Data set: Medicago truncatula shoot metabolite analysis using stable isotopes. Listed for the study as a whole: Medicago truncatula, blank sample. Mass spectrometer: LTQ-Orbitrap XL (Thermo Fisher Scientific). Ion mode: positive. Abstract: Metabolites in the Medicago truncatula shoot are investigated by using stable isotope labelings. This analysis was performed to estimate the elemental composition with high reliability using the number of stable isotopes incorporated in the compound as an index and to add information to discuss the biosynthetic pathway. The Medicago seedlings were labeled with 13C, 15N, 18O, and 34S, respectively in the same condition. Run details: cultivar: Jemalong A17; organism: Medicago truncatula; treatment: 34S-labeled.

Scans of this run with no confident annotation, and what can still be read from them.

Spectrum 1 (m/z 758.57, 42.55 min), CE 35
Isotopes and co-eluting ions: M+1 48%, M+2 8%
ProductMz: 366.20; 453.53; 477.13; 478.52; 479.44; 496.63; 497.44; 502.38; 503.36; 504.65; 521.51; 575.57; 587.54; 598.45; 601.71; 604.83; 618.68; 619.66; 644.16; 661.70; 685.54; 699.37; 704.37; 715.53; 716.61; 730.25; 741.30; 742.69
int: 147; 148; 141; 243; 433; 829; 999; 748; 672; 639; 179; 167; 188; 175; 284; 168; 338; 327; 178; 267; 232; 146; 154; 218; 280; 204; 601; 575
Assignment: Tentative composition C42H81NO8P+. The call may need more than this one scan.

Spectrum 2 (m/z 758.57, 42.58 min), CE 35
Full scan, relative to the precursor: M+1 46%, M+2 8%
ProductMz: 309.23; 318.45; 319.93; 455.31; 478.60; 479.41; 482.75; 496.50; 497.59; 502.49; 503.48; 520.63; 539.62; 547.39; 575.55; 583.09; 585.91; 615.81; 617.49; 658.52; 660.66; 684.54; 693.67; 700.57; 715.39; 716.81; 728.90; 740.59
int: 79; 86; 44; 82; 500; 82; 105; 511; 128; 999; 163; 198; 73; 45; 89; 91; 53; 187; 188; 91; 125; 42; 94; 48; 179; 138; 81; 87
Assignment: Tentative composition C42H81NO8P+. The call may need more than this one scan.

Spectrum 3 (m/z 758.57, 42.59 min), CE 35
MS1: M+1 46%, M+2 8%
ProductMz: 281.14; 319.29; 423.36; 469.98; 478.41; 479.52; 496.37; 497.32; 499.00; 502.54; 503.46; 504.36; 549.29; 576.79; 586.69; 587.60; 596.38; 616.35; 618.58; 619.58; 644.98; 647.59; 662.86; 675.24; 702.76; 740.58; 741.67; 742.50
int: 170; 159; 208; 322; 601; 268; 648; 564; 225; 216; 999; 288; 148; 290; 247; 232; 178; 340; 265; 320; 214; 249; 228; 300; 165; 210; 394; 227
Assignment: Tentative composition C42H81NO8P+. The call may need more than this one scan.

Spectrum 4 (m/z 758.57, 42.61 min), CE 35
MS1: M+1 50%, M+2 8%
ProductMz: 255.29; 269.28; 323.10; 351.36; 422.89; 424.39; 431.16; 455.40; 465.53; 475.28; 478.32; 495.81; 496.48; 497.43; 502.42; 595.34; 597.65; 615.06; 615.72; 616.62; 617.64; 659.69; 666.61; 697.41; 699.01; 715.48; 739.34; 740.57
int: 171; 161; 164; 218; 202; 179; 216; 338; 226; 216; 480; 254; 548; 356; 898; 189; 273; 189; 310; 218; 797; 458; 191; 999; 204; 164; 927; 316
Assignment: Tentative composition C42H81NO8P+. The call may need more than this one scan.

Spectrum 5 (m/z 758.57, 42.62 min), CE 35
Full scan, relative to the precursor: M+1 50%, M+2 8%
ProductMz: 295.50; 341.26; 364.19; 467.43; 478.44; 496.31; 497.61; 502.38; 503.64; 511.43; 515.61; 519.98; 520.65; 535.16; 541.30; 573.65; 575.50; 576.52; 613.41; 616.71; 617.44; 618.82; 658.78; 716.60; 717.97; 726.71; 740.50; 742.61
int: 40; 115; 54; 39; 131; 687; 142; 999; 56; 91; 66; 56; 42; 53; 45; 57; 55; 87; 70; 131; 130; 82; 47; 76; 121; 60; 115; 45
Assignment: Tentative composition C42H81NO8P+. The call may need more than this one scan.

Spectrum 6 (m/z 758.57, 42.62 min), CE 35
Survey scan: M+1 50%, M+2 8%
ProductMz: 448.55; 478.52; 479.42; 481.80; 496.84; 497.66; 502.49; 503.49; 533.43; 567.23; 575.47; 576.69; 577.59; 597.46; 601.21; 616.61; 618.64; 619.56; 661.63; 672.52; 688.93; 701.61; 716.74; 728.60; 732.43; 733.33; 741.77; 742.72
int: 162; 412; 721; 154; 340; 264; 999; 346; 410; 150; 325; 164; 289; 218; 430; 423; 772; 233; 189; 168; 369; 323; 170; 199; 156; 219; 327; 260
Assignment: Tentative composition C42H81NO8P+. The call may need more than this one scan.

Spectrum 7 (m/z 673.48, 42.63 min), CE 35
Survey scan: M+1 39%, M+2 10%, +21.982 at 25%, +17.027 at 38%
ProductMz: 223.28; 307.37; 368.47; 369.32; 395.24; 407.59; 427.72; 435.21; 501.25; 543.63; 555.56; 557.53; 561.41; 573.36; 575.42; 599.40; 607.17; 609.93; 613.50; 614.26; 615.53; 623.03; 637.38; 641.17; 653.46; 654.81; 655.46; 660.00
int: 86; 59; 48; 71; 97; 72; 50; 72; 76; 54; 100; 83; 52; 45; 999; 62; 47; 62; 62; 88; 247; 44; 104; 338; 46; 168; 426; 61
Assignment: Tentative composition C37H70O8P+. The call may need more than this one scan.

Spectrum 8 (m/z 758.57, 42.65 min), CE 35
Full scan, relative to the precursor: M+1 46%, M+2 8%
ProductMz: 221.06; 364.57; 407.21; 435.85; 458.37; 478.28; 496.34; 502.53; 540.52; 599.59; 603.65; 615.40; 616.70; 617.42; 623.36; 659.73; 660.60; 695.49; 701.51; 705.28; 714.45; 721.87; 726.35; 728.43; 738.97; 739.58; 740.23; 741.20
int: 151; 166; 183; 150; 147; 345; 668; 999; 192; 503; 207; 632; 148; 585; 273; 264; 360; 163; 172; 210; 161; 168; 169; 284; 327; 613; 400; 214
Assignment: Tentative composition C42H81NO8P+. The call may need more than this one scan.

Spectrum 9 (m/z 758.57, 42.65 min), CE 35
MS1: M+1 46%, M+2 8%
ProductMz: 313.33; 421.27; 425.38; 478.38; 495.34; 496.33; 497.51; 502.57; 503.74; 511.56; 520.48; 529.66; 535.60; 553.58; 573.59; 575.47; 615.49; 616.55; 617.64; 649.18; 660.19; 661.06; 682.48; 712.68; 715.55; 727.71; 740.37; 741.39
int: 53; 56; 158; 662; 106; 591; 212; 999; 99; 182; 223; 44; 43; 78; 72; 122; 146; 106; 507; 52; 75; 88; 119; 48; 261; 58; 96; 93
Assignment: Tentative composition C42H81NO8P+. The call may need more than this one scan.

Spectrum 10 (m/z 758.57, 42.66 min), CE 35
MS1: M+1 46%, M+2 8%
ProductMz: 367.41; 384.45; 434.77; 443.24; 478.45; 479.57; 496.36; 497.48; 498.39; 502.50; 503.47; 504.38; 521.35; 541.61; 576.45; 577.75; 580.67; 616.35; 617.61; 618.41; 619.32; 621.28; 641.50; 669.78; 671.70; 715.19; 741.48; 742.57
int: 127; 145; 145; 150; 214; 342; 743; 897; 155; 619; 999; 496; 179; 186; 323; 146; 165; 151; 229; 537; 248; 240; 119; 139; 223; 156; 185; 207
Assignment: Tentative composition C42H81NO8P+. The call may need more than this one scan.

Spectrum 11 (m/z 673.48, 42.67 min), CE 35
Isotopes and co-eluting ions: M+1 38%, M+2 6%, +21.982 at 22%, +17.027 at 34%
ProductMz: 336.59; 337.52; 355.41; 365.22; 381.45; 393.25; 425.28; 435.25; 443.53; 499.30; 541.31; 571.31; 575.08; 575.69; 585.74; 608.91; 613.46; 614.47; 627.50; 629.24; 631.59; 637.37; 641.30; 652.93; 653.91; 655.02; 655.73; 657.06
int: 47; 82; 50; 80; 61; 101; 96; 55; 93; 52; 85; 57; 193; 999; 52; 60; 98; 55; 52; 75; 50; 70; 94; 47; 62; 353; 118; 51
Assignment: Tentative composition C37H70O8P+. The call may need more than this one scan.

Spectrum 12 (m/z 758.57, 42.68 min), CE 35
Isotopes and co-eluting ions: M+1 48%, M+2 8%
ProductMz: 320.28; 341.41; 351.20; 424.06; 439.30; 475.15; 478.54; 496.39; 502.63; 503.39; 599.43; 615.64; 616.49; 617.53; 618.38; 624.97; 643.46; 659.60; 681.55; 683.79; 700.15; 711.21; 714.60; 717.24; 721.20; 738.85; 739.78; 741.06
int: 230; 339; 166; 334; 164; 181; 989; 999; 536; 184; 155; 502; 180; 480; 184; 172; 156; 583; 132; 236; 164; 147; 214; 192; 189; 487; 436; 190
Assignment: Tentative composition C42H81NO8P+. The call may need more than this one scan.

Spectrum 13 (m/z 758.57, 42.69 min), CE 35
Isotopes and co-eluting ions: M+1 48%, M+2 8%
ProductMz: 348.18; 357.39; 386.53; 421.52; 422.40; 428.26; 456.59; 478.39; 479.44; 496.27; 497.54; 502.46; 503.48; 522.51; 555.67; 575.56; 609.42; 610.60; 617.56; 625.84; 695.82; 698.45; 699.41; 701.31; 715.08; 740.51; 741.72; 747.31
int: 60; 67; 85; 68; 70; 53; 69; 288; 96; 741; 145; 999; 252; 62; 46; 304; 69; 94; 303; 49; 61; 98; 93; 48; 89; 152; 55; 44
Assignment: Tentative composition C42H81NO8P+. The call may need more than this one scan.

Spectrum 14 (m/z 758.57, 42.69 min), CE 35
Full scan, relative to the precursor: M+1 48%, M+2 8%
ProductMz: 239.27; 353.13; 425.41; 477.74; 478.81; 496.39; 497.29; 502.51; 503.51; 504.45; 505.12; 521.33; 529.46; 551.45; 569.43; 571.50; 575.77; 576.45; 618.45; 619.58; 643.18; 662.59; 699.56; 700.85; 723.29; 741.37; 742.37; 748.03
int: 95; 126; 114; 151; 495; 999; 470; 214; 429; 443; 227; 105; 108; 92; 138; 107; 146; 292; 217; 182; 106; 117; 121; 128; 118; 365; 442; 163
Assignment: Tentative composition C42H81NO8P+. The call may need more than this one scan.

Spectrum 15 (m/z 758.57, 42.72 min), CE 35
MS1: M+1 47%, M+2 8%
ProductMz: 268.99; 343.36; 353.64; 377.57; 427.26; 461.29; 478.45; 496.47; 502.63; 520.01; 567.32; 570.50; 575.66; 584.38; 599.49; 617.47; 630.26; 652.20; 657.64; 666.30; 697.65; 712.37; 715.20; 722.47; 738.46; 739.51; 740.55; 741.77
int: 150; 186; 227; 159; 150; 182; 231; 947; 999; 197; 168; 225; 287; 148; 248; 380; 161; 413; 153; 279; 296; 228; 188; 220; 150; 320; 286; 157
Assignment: Tentative composition C42H81NO8P+. The call may need more than this one scan.
